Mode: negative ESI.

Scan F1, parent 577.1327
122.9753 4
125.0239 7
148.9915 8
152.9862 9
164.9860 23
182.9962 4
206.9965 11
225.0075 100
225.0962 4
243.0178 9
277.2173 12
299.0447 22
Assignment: Ranked ion formulas (unconfirmed): C26H29N2O9S2- (100% of fragment height). The spectrum may be mixed. Elutes at 6.7 min. Energy setting: 30.

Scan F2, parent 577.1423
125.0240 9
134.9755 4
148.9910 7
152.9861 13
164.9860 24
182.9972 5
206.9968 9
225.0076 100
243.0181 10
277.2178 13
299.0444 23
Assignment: Ranked ion formulas (unconfirmed): C24H33O12S2- (100% of fragment height). The first would be C24H34O12S2 as [M-H]-. Under C24H33O12S2-: peaks explained: 299.0444 C9H15O9S-, 277.2178 C18H29O2-, 243.0181 C6H11O8S-, 225.0076 C6H9O7S-, 206.9968 C6H7O6S-, 182.9972 C4H7O6S-, 164.9860 C4H5O5S-, 152.9861 C3H5O5S-, 148.9910 C4H5O4S-, 134.9755 C3H3O4S-, 125.0240 C6H5O3-. The spectrum may be mixed. Elutes at 6.7 min. Energy setting: 30.

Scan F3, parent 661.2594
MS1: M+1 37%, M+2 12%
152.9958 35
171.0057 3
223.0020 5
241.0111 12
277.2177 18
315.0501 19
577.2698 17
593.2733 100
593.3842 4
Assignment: A weak lead: LPI 18:3, C27H47O12P, [M-H+HCOONa]-. Another ion of the same compound would help confirm this. (p = 0.59). Elutes at 6.7 min. Energy setting: 30.
Peaks:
- 277.2177 = C18H29O2-
- 315.0501 = C16H11O7-
- 593.2733 = C27H46O12P- loss of CHNaO2

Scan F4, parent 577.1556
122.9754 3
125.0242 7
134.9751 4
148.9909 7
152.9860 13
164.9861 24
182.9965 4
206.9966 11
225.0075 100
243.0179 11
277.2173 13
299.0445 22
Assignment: Small ions: 125.0242 C6H5O3-. Ranked ion formulas (unconfirmed): C31H29O9S- (100% of fragment height). The spectrum may be mixed. Elutes at 6.7 min. Energy setting: 30.

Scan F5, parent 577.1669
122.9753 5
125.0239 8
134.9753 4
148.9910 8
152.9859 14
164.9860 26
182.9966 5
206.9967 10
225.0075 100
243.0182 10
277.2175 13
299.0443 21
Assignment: Ranked ion formulas (unconfirmed): C19H34N2O16P- (100% of fragment height). The spectrum may be mixed. Elutes at 6.7 min. Energy setting: 30.

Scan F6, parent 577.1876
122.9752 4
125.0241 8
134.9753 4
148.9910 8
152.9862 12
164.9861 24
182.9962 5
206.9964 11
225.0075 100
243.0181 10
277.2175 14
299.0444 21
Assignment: Ranked ion formulas (unconfirmed): C27H33N2O10S- (100% of fragment height). The spectrum may be mixed. Elutes at 6.7 min. Energy setting: 30.

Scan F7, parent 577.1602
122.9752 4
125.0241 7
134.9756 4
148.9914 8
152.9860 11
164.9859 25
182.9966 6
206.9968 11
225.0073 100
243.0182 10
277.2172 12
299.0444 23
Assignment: Ranked ion formulas (unconfirmed): C24H33O14S- (100% of fragment height). The first would be C24H34O14S as [M-H]-. Under C24H33O14S-: fragment formulas: 299.0444 C9H15O9S-, 277.2172 C18H29O2-, 243.0182 C6H11O8S-, 225.0073 C6H9O7S-, 206.9968 C6H7O6S-, 182.9966 C4H7O6S-, 164.9859 C4H5O5S-, 152.9860 C3H5O5S-, 148.9914 C4H5O4S-, 134.9756 C3H3O4S-, 125.0241 C6H5O3-. The spectrum may be mixed. Elutes at 6.8 min. Energy setting: 30.

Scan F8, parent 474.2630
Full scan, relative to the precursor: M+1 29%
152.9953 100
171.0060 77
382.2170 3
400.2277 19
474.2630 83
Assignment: Tentative composition C23H41NO7P-. Class: Glycerophospholipids. (p = 0.78). Elutes at 6.8 min. Energy setting: 30.
Peaks:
- 152.9953 = C3H6O5P-
- 171.0060 = C3H8O6P-
- 474.2630 = C23H41NO7P- (precursor)

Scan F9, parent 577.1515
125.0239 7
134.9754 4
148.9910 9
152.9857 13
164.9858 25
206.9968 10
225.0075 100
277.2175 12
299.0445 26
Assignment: Ranked ion formulas (unconfirmed): C31H29O9S- (100% of fragment height). The spectrum may be mixed. Elutes at 6.9 min. Energy setting: 30.

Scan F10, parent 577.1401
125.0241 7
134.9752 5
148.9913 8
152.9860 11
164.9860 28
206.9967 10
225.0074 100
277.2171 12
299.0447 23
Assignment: Ranked ion formulas (unconfirmed): C27H29O12S- (100% of fragment height). The first would be C27H30O12S as [M-H]-. Under C27H29O12S-: assigned ions: 299.0447 C9H15O9S-, 225.0074 C6H9O7S-, 206.9967 C6H7O6S-, 164.9860 C4H5O5S-, 152.9860 C3H5O5S-, 148.9913 C4H5O4S-, 134.9752 C3H3O4S-, 125.0241 C6H5O3-. The spectrum may be mixed. Elutes at 6.9 min. Energy setting: 30.

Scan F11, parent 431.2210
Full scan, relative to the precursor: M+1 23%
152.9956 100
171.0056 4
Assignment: Ion C21H36O7P-, likely [M-H]- of C21H37O7P; structure open. Class: Glycerophospholipids. (p = 0.99). Elutes at 6.9 min. Energy setting: 30.
Peaks:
- 152.9956 = C3H6O5P-

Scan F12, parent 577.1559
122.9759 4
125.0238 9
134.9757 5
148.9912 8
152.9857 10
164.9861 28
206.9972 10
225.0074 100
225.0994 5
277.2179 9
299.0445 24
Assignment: Ranked ion formulas (unconfirmed): C21H30N4O13P- (100% of fragment height). The spectrum may be mixed. Elutes at 7.0 min. Energy setting: 30.

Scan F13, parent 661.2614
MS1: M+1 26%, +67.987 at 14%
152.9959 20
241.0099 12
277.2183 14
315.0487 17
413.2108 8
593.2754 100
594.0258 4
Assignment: The ion is C28H47NaO14P-. Another ion of the same compound would help confirm this. Elutes at 7.0 min. Energy setting: 30.

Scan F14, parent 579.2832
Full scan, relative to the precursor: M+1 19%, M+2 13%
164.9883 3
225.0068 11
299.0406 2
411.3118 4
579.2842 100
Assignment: A weak lead: SQMG 18:2, C27H48O11S, [M-H]-. (p = 0.70). Elutes at 7.1 min. Energy setting: 30.
Peaks:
- 225.0068 = C6H9O7S-
- 299.0406 = C12H11O9-
- 411.3118 = C24H43O5-
- 579.2842 = C27H47O11S- (precursor)

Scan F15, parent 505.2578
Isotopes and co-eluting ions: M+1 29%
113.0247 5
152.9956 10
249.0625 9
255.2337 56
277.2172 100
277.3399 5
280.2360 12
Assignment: A weak lead: LPG 18:3, C24H43O9P, [M-H]-. (p = 0.51). Elutes at 7.1 min. Energy setting: 30.
Peaks:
- 113.0247 = C5H5O3-
- 152.9956 = C3H6O5P-
- 255.2337 = C16H31O2-
- 277.2172 = C18H29O2-

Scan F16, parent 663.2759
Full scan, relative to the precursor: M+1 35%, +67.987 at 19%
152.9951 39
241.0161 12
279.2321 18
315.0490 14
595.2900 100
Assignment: Probably LPI 18:2, C27H49O12P, as [M-H+HCOONa]-. Another ion of the same compound would help confirm this. (p = 0.85). Elutes at 7.1 min. Energy setting: 30.
Peaks:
- 241.0161 = C4H10NaO10-
- 279.2321 = C18H31O2-
- 595.2900 = C27H48O12P- loss of CHNaO2

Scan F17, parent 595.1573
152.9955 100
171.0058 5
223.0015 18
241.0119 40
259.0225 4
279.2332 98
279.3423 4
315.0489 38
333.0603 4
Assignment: Ranked ion formulas (unconfirmed): C27H32O13P- (91% of fragment height). The spectrum may be mixed. Elutes at 7.1 min. Energy setting: 30.

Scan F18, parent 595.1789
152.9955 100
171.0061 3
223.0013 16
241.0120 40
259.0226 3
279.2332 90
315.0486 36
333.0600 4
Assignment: Ranked ion formulas (unconfirmed): C24H36O15P- (97% of fragment height). The spectrum may be mixed. Elutes at 7.2 min. Energy setting: 30.

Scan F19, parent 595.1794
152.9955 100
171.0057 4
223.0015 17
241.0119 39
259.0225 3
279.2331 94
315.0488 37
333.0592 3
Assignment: Ranked ion formulas (unconfirmed): C24H36O15P- (92% of fragment height). The first would be C24H37O15P as [M-H]-. Under C24H36O15P-: assigned ions: 279.2331 C18H31O2-, 241.0119 C6H10O8P-, 223.0015 C6H8O7P-, 152.9955 C3H6O5P-. The spectrum may be mixed. Elutes at 7.2 min. Energy setting: 30.

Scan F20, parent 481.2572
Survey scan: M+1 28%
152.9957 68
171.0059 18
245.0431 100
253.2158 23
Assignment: A weak lead: LPG 16:1, C22H43O9P, [M-H]-. (p = 0.52). Elutes at 7.3 min. Energy setting: 30.
Peaks:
- 152.9957 = C3H6O5P-
- 171.0059 = C3H8O6P-
- 245.0431 = C6H14O8P-
- 253.2158 = C16H29O2-

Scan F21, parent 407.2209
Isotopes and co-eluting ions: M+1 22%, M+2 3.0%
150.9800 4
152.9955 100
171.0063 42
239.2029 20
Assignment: Probably LPA 16:1, C19H37O7P, as [M-H]-. (p = 0.83). Elutes at 7.3 min. Energy setting: 30.
Peaks:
- 150.9800 = C3H4O5P-
- 152.9955 = C3H6O5P-
- 171.0063 = C3H8O6P-

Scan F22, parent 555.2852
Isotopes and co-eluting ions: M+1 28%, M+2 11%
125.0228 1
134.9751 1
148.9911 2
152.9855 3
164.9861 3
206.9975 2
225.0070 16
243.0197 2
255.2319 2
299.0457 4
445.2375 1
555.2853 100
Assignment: [M-H]- of C25H48O11S; a weak lead is CCCCCCCCCCCCCCCC(=O)OC(CO)COC1OC(CS(=O)(=O)O)C(O)C(O)C1O or something close to it. Class: Glycerolipids. (p = 0.51). Elutes at 7.3 min. Energy setting: 30.
Peaks:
- 134.9751 = C3H3O4S-
- 148.9911 = C4H5O4S-
- 152.9855 = C3H5O5S-
- 164.9861 = C4H5O5S-
- 206.9975 = C6H7O6S-
- 225.0070 = C6H9O7S-
- 255.2319 = C16H31O2-
- 555.2853 = C25H47O11S- (precursor)

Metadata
Sample origin: Ipomoea batatas
MS platform: Shimadzu LCMS-9030
Study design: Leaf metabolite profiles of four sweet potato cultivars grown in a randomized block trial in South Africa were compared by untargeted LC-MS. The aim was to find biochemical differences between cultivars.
Material: leaves
Strain: Jane
Extract: 80% methanol
Method: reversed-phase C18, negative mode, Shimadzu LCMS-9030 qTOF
Sample metadata: sample source: leaves Biological Replication
Data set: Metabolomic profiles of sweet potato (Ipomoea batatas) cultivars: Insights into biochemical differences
